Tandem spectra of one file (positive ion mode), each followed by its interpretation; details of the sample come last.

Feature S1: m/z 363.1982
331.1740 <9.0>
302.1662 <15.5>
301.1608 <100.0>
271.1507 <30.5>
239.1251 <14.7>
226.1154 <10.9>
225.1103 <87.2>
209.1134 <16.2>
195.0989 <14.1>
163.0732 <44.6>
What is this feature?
Ion C13H27N6O6+, likely [M+H]+ of C13H26N6O6; structure open. Retention time: 3.2 min.
Chance of each structure for C13H26N6O6 [M+H]+: COCN(CO)c1nc(N(CO)COC)nc(N(COC)COC)n1, p=51% | COCN(COC)c1nc(N(CO)CO)nc(N(COC)COC)n1, p=8% | something else, p=41%
Assigned peaks: 331.1740: C12H23N6O5+ (CH4O lost) | 301.1608: C11H21N6O4+ (C2H6O2 lost) | 271.1507: C10H19N6O3+ (C3H8O3 lost) | 239.1251: C8H19N2O6+ | 225.1103: C10H15N3O3+• | 209.1134: C7H17N2O5+ | 195.0989: C7H11N6O+ | 163.0732: C6H7N6+

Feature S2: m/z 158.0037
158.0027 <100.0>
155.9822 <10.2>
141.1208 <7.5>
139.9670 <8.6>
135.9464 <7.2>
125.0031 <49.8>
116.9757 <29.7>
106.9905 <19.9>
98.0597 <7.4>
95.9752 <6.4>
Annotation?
Likely inorganic or metal-containing ion. A better scan would help confirm this. Retention time: 3.2 min.

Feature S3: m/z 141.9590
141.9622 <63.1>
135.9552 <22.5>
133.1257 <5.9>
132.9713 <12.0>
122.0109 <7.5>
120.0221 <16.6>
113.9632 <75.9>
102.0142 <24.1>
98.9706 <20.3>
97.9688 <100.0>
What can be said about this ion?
Likely inorganic or metal-containing ion. Retention time: 3.3 min.

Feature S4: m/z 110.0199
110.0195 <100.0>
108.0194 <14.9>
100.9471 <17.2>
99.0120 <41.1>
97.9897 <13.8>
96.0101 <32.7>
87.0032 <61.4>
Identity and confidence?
Probably not a sample metabolite as such: magnesium adduct ion, MgC2H7O2Na+. A better scan would help confirm this. Retention time: 3.3 min.

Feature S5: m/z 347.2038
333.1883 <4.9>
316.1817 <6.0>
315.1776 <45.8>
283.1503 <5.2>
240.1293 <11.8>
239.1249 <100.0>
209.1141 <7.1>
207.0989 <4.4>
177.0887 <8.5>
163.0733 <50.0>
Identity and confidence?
Tentatively COCNc1nc(N(COC)COC)nc(N(COC)COC)n1 (C13H26N6O5, [M+H]+). Retention time: 3.4 min.
Chance of each structure for C13H26N6O5 [M+H]+: COCNc1nc(N(COC)COC)nc(N(COC)COC)n1, p=68% | something else, p=32%
Assigned peaks: 333.1883: C12H25N6O5+ (CH2 lost) | 315.1776: C12H23N6O4+ (CH4O lost) | 283.1503: C11H19N6O3+ (C2H8O2 lost) | 239.1249: C11H17N3O3+• | 209.1141: C7H17N2O5+ | 207.0989: C7H15N2O5+ | 177.0887: C7H9N6+ | 163.0733: C6H7N6+

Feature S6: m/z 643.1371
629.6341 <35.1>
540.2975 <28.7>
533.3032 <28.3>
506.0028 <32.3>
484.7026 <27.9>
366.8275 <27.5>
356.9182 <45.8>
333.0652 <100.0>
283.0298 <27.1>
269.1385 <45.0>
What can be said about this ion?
Tentative composition C24H28N8NaO8S2+. A better scan would help confirm this. Retention time: 3.4 min.

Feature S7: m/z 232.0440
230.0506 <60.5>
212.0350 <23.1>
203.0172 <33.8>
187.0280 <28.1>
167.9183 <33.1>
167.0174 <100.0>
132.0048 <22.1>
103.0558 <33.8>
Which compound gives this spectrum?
Ion formula C9H11FNO3S+; adduct and structure open. A better scan would help confirm this. Retention time: 3.4 min.
Assigned peaks: 203.0172: C8H8FO3S+ (CH3N lost) | 167.0174: C5H8FO3S+ (C4H3N lost) | 103.0558: C5H8FO+

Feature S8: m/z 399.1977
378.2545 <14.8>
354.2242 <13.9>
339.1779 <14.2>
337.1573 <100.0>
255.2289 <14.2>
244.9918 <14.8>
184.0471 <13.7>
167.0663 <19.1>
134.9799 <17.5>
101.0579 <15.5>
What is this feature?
[M+Na]+ of C14H28N6O6, probably COCN(CO)c1nc(N(COC)COC)nc(N(COC)COC)n1. Another ion of the same compound would help confirm this. Retention time: 3.4 min.
Assigned peaks: 339.1779: C14H23N6O4+ (H5NaO2 lost) | 337.1573: C12H22N6NaO4+ (C2H6O2 lost) | 134.9799: C3N2NaO3+

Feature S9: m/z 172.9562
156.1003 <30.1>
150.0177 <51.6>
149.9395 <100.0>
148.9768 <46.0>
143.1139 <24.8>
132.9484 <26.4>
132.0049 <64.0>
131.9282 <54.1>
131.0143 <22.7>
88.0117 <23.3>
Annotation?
Likely inorganic or metal-containing ion. A better scan would help confirm this. Retention time: 3.5 min.

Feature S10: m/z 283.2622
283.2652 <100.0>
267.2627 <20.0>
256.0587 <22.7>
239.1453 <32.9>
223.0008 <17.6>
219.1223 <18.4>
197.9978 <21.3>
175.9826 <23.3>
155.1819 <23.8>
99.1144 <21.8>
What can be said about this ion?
Tentative composition C18H35O2+. A better scan would help confirm this. Some main peaks are unassigned, so the spectrum may be mixed. Retention time: 3.5 min.

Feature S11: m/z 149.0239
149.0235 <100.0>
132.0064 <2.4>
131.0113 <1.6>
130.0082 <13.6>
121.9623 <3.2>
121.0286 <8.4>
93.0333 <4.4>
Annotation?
Ion formula C8H5O3+; adduct and structure open. Retention time: 3.5 min.

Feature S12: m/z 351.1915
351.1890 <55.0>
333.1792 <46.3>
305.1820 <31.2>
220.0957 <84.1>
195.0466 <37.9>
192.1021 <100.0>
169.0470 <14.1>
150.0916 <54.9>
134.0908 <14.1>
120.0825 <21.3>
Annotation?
Ion C18H27N2O5+, likely [M+H]+ of C18H26N2O5; structure open. Retention time: 3.5 min.
Assigned peaks: 351.1890: C18H27N2O5+ precursor | 333.1792: C18H25N2O4+ (H2O lost) | 220.0957: C12H14NO3+ | 192.1021: C11H14NO2+ | 150.0916: C9H12NO+

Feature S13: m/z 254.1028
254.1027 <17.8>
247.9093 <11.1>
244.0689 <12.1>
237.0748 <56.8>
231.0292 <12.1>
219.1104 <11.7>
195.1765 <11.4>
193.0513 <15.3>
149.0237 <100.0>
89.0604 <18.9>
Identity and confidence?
Tentative composition C12H16NO5+. Retention time: 3.5 min.
Assigned peaks: 254.1027: C12H16NO5+ precursor | 237.0748: C12H13O5+ (NH3 lost) | 149.0237: C8H5O3+ | 89.0604: C4H9O2+

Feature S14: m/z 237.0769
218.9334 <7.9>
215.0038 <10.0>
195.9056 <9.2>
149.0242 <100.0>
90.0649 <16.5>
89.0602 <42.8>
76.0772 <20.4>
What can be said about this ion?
Ion C12H13O5+, likely [M+H]+ of C12H12O5; structure open. A better scan would help confirm this. Retention time: 3.5 min.
Assigned peaks: 149.0242: C8H5O3+ (C4H8O2 lost) | 89.0602: C4H9O2+

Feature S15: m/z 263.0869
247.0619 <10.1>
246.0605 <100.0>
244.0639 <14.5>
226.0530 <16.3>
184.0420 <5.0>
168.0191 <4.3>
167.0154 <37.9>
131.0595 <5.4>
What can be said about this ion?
[M+NH4]+ of C10H12FNO3S, probably 4-(2-acetamidoethyl)benzenesulfonyl fluoride, CC(=O)NCCc1ccc(S(=O)(=O)F)cc1. Class: Benzene and substituted derivatives. Retention time: 3.5 min.
Chance of each structure for C10H12FNO3S [M+NH4]+: 4-(2-acetamidoethyl)benzenesulfonyl fluoride, CC(=O)NCCc1ccc(S(=O)(=O)F)cc1, p=74% | something else, p=26%
Assigned peaks: 246.0605: C10H13FNO3S+ (NH3 lost) | 184.0420: C8H10NO2S+ (C2H6FNO lost) | 167.0154: C8H7O2S+ (C2H9FN2O lost) | 131.0595: C8H7N2+

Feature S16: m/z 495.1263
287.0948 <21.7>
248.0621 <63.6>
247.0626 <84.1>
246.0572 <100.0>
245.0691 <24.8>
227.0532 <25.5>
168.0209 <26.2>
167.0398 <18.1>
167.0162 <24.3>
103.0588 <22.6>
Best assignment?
Tentative composition C24H24NaO10+. A better scan would help confirm this. Retention time: 3.5 min.

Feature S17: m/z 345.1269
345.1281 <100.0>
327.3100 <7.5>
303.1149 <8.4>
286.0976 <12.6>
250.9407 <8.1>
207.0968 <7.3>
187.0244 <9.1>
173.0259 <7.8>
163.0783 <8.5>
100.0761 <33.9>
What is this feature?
Precursor loses C2H2O to 303.1149. By mass alone: 100.0761 C5H10NO+. Retention time: 3.6 min.

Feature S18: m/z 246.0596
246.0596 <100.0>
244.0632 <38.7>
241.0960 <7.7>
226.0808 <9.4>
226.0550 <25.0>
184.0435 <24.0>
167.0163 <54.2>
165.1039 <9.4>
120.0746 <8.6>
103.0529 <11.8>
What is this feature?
Tentative composition C10H13FNO3S+. Retention time: 3.6 min.

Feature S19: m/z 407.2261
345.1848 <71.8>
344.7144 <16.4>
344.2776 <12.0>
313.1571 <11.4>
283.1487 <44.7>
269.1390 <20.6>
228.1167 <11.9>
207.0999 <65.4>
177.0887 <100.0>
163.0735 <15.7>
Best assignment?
Ion C15H31N6O7+, likely [M+H]+ of C15H30N6O7; structure open. A better scan would help confirm this. Retention time: 3.6 min.
Chance of each structure for C15H30N6O7 [M+H]+: COCOCN(COC)c1nc(N(CO)COC)nc(N(COC)COC)n1, p=31% | something else, p=69%
Assigned peaks: 283.1487: C10H23N2O7+ | 177.0887: C7H9N6+ | 163.0735: C6H7N6+

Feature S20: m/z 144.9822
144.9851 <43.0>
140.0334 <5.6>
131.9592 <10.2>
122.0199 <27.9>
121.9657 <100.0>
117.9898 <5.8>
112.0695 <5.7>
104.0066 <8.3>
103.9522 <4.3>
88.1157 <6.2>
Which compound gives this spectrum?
Likely inorganic or metal-containing ion. Retention time: 3.7 min.

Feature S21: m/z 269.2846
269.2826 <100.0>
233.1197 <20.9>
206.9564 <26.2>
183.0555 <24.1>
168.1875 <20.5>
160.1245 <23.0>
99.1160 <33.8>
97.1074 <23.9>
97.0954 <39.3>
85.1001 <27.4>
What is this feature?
Tentative composition C18H37O+. Some main peaks are unassigned, so the spectrum may be mixed. Retention time: 3.7 min.

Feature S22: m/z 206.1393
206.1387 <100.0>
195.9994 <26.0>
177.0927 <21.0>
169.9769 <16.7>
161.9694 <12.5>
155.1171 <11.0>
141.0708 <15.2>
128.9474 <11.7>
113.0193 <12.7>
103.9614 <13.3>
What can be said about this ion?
Ion formula C9H20NO4+; adduct and structure open. A better scan would help confirm this. Some main peaks are unassigned, so the spectrum may be mixed. Retention time: 3.7 min.

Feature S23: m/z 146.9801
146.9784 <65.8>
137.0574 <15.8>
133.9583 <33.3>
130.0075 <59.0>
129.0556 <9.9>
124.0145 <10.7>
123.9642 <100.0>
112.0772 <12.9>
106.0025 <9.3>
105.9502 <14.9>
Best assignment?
Likely inorganic or metal-containing ion. Retention time: 3.8 min.

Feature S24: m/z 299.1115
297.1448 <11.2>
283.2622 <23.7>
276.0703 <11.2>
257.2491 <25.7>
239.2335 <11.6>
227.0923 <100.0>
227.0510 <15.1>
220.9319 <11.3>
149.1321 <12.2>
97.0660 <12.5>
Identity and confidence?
[M+H]+ of C14H18O7, probably pentaerythritol triacetate, C=CC(=O)OCC(CO)(COC(=O)C=C)COC(=O)C=C. Retention time: 3.8 min.

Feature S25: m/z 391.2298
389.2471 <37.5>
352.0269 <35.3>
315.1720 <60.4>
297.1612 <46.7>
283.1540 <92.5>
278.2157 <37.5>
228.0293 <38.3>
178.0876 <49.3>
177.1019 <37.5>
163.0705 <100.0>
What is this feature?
Tentative composition C15H31N6O6+. A better scan would help confirm this. Some main peaks are unassigned, so the spectrum may be mixed. Retention time: 3.8 min.

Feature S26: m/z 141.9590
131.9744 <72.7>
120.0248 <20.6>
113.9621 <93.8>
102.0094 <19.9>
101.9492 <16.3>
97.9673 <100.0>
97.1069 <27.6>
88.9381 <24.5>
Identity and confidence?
Likely inorganic or metal-containing ion. Retention time: 3.8 min.

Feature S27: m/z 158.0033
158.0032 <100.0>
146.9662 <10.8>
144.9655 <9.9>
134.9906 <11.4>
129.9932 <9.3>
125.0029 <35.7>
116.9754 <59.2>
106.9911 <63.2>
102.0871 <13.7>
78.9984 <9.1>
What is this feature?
Likely inorganic or metal-containing ion. A better scan would help confirm this. Retention time: 3.9 min.

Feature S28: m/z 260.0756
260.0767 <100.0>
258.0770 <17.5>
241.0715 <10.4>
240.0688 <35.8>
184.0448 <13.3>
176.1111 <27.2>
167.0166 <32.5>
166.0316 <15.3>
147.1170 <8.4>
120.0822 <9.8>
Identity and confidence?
Precursor loses HF to 240.0688. Retention time: 3.9 min.

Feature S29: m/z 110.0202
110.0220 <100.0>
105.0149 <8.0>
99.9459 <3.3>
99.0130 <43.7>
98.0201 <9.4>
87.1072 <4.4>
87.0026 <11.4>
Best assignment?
Probably not a sample metabolite as such: magnesium adduct ion, MgC2H7O2Na+. A better scan would help confirm this. Retention time: 3.9 min.

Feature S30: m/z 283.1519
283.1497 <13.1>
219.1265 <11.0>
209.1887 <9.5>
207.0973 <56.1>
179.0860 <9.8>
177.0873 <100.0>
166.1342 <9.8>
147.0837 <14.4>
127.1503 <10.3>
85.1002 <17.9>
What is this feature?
Tentative composition C11H19N6O3+. Possibly formed in the source. Retention time: 3.9 min.
Assigned peaks: 283.1497: C11H19N6O3+ precursor | 207.0973: C8H11N6O+ (C3H8O2 lost) | 177.0873: C7H9N6+ | 166.1342: C9H16N3+ | 85.1002: C6H13+

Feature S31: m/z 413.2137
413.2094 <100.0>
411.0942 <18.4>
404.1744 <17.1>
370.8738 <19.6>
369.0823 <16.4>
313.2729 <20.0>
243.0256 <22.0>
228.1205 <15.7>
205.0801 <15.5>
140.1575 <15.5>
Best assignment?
Tentative composition C15H30N6NaO6+. Another ion of the same compound would help confirm this. Retention time: 4.0 min.

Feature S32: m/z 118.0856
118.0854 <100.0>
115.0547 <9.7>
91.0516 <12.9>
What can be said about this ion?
Tentative composition C5H12NO2+. A better scan would help confirm this. Retention time: 4.0 min.

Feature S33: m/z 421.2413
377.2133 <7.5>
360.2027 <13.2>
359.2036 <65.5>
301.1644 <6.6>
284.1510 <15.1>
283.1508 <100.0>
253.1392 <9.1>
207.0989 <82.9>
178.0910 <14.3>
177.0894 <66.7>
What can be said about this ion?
[M+H]+ of C16H32N6O7, probably COCOCN(COC)c1nc(N(COC)COC)nc(N(COC)COC)n1. Retention time: 4.0 min.
Chance of each structure for C16H32N6O7 [M+H]+: COCOCN(COC)c1nc(N(COC)COC)nc(N(COC)COC)n1, p=72% | something else, p=28%
Assigned peaks: 377.2133: C14H29N6O6+ (C2H4O lost) | 359.2036: C14H27N6O5+ (C2H6O2 lost) | 283.1508: C10H23N2O7+ | 253.1392: C9H21N2O6+ | 207.0989: C8H11N6O+

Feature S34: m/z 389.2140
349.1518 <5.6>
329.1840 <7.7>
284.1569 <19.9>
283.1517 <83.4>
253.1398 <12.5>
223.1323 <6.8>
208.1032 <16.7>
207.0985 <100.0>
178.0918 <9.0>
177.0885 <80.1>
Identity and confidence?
Ion C15H29N6O6+, likely [M+H]+ of C15H28N6O6; structure open. Retention time: 4.0 min.
Chance of each structure for C15H28N6O6 [M+H]+: COCN(COC)c1nc(N(COC)COC)nc(N2COC(C)OC2)n1, p=9% | COCN(CC=O)c1nc(N(COC)COC)nc(N(COC)COC)n1, p=6% | something else, p=85%
Assigned peaks: 329.1840: C14H25N4O5+ (CH4N2O lost) | 283.1517: C11H19N6O3+ | 177.0885: C7H9N6+

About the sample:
Source: Homo sapiens
Acquired on: maXis
Method: C18 reverse phase, ESI positive, maXis
Material: saliva
Extract: methanol-water (4:1)
Title: Children Saliva
Accession: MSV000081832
